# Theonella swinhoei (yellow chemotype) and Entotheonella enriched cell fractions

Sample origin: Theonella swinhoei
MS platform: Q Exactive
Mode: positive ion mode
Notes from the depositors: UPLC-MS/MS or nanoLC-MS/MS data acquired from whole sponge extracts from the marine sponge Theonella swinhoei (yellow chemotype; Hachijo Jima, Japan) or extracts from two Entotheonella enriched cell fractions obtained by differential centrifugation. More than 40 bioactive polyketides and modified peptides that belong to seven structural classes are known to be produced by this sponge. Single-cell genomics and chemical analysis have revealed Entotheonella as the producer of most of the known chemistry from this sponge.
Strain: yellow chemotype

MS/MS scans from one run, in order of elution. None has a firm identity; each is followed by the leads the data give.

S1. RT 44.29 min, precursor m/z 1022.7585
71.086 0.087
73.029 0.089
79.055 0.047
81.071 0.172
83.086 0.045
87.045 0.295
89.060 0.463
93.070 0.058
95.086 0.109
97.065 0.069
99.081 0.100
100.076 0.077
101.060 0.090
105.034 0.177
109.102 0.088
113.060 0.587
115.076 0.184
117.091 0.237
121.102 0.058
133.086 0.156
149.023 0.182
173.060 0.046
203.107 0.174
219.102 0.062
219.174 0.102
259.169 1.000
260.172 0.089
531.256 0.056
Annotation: Best ion formula, uncertain: C51H108NO18+. This spectrum alone may not be enough to confirm it. Estimated probability 0.53.
Annotated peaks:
- 259.169 C17H23O2+
- 219.174 C15H23O+
- 219.102 C13H15O3+
- 203.107 C13H15O2+
- 121.102 C9H13+
- 117.091 C6H13O2+
- 115.076 C6H11O2+
- 113.060 C6H9O2+
- 109.102 C8H13+
- 105.034 C7H5O+
- 101.060 C5H9O2+
- 99.081 C6H11O+
- 97.065 C6H9O+
- 95.086 C7H11+
- 93.070 C7H9+
- 89.060 C4H9O2+
- 87.045 C4H7O2+
- 83.086 C6H11+
- 81.071 C6H9+
- 79.055 C6H7+
- 73.029 C3H5O2+
- 71.086 C5H11+

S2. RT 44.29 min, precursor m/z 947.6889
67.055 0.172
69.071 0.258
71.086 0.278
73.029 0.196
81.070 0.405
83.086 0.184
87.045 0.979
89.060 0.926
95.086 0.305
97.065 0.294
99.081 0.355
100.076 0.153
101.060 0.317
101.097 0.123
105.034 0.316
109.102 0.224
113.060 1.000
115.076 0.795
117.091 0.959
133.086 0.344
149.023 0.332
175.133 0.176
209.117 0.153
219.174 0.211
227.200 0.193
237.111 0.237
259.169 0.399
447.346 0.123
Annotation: Fragments with one fitting formula: 89.060 C4H9O2+, 87.045 C4H7O2+, 83.086 C6H11+, 73.029 C3H5O2+, 71.086 C5H11+, 69.071 C5H9+, 67.055 C5H7+. No formula scored well. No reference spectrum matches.

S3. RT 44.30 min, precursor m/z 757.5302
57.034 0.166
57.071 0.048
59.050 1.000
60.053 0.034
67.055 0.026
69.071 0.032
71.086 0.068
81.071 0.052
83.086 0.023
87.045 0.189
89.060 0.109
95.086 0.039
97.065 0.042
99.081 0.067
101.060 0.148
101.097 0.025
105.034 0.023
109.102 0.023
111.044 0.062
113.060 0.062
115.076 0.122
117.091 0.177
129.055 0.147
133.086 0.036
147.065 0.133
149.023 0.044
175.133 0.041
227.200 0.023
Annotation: Fragments with one fitting formula: 89.060 C4H9O2+, 87.045 C4H7O2+, 81.071 C6H9+, 71.086 C5H11+, 59.050 C3H7O+, 57.034 C3H5O+. Ranked ion formulas (unconfirmed): C38H77O14+ (score 0.14, explains 100%). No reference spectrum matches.

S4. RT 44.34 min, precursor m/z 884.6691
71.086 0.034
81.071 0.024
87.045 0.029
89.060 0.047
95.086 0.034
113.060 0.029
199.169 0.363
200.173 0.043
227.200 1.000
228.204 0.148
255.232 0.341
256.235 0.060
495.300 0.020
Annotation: Likely formula C46H90O14 ([M+NH4]+, ion C46H94NO14+). Estimated probability 0.93.
Possible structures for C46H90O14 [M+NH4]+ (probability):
- CCCCCCCCCCCC(=O)OCCOCCOCCOCCOCCOCCOCCOCCOCCOCCOCCOC(=O)CCCCCCCCCCC (0.30)
- CCCCCCCCCCCCCC(=O)OCCOCCOCCOCCOCCOCCOCCOCCOCCOCCOCCOC(=O)CCCCCCCCC (in silico) (0.08)
- not listed (0.62)
Annotated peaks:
- 255.232 C16H31O2+
- 227.200 C14H27O2+
- 199.169 C12H23O2+
- 89.060 C4H9O2+

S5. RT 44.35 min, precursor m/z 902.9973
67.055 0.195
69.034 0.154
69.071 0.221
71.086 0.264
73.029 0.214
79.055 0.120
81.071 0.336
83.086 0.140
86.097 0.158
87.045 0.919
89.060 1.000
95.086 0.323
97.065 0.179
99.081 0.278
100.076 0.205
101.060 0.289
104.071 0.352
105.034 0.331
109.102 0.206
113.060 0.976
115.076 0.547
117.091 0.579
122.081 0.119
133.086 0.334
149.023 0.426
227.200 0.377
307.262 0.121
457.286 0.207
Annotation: Fragments with one fitting formula: 122.081 C4H12NO3+, 104.071 C4H10NO2+, 89.060 C4H9O2+, 87.045 C4H7O2+, 86.097 C5H12N+, 83.086 C6H11+, 81.071 C6H9+, 79.055 C6H7+, 73.029 C3H5O2+, 71.086 C5H11+, 69.071 C5H9+, 67.055 C5H7+. No formula scored well. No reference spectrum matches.

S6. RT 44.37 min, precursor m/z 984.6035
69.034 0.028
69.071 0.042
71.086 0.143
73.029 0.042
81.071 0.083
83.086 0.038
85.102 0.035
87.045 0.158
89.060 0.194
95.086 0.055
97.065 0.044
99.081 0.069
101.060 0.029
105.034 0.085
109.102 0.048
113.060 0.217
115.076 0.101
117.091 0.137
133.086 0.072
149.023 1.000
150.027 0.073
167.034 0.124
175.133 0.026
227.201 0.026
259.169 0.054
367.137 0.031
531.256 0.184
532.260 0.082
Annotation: Fragments with one fitting formula: 89.060 C4H9O2+, 87.045 C4H7O2+, 81.071 C6H9+, 71.086 C5H11+. No formula scored well. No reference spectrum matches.

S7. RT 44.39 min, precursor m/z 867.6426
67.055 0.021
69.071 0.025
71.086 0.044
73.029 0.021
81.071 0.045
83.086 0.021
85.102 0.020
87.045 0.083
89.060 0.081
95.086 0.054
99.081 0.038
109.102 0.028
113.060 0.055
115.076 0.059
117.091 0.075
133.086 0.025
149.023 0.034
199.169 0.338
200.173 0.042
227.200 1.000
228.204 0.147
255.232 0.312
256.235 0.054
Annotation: Best ion formula, uncertain: C46H91O14+. Another ion of the same compound would help confirm this. Estimated probability 0.87.
Annotated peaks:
- 255.232 C16H31O2+
- 227.200 C14H27O2+
- 199.169 C12H23O2+
- 117.091 C6H13O2+
- 115.076 C6H11O2+
- 113.060 C6H9O2+
- 95.086 C7H11+
- 89.060 C4H9O2+
- 87.045 C4H7O2+
- 81.071 C6H9+
- 71.086 C5H11+

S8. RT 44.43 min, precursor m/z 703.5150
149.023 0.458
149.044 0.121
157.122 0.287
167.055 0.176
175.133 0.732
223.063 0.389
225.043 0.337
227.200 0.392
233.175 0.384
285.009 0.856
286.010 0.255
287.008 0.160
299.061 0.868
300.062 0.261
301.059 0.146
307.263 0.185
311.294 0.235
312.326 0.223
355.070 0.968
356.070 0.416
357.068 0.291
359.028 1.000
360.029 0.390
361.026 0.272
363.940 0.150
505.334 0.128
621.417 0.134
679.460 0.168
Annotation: Likely siloxane background ion. Estimated probability 0.95.

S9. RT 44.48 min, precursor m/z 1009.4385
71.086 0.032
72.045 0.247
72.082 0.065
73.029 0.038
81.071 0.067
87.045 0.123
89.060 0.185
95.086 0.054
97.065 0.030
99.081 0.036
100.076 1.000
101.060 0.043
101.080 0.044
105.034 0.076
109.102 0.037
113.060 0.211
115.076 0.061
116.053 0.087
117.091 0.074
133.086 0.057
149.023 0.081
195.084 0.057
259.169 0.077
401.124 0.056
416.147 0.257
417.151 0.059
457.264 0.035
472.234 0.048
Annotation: Fragments with one fitting formula: 89.060 C4H9O2+, 87.045 C4H7O2+, 81.071 C6H9+, 72.082 C4H10N+, 72.045 C3H6NO+. No formula scored well. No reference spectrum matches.

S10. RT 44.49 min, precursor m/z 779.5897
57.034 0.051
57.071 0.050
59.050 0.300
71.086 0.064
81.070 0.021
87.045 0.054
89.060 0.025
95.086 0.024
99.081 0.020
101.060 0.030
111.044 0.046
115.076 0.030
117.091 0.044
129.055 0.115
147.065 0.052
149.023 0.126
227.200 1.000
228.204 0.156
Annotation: Fragments with one fitting formula: 87.045 C4H7O2+, 71.086 C5H11+, 59.050 C3H7O+, 57.071 C4H9+, 57.034 C3H5O+. No formula scored well. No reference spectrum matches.

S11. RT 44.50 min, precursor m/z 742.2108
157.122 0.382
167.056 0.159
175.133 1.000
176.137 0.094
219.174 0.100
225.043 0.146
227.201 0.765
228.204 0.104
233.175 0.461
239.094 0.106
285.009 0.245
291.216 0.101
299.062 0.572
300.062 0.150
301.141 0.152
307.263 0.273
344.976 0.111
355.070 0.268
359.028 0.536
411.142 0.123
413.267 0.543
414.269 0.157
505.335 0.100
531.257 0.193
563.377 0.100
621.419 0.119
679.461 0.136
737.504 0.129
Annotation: Likely siloxane background ion. Estimated probability 0.95.

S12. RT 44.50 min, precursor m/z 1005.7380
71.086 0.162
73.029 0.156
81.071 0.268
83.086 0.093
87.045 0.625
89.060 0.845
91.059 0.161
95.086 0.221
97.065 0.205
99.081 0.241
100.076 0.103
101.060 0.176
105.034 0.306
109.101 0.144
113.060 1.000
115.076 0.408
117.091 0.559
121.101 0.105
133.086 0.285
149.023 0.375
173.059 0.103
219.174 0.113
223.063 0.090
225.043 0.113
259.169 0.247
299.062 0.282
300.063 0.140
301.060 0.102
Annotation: Fragments with one fitting formula: 89.060 C4H9O2+, 87.045 C4H7O2+, 83.086 C6H11+, 81.071 C6H9+, 73.029 C3H5O2+, 71.086 C5H11+. No formula scored well. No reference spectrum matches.

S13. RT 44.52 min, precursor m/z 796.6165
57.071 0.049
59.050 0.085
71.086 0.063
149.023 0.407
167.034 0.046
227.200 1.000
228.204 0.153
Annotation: Fragments with one fitting formula: 71.086 C5H11+, 59.050 C3H7O+. No formula scored well. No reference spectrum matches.

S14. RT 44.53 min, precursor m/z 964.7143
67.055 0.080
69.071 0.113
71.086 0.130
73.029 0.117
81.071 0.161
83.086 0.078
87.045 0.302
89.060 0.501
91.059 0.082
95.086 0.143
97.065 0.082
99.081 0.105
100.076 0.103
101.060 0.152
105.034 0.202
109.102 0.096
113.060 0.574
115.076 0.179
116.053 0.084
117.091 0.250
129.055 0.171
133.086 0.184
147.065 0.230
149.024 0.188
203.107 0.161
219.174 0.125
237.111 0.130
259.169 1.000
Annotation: Fragments with one fitting formula: 89.060 C4H9O2+, 87.045 C4H7O2+, 83.086 C6H11+, 81.071 C6H9+, 73.029 C3H5O2+, 71.086 C5H11+, 69.071 C5H9+, 67.055 C5H7+. No formula scored well. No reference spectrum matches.

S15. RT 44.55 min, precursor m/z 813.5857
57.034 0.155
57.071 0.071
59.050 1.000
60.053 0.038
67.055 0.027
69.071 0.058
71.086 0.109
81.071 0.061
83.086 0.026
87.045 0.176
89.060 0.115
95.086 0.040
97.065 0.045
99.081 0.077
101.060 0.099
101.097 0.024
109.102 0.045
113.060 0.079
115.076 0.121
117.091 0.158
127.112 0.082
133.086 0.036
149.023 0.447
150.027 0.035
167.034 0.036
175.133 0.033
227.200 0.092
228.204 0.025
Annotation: Fragments with one fitting formula: 89.060 C4H9O2+, 87.045 C4H7O2+, 81.071 C6H9+, 71.086 C5H11+, 69.071 C5H9+, 59.050 C3H7O+, 57.071 C4H9+, 57.034 C3H5O+. No formula scored well. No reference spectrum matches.
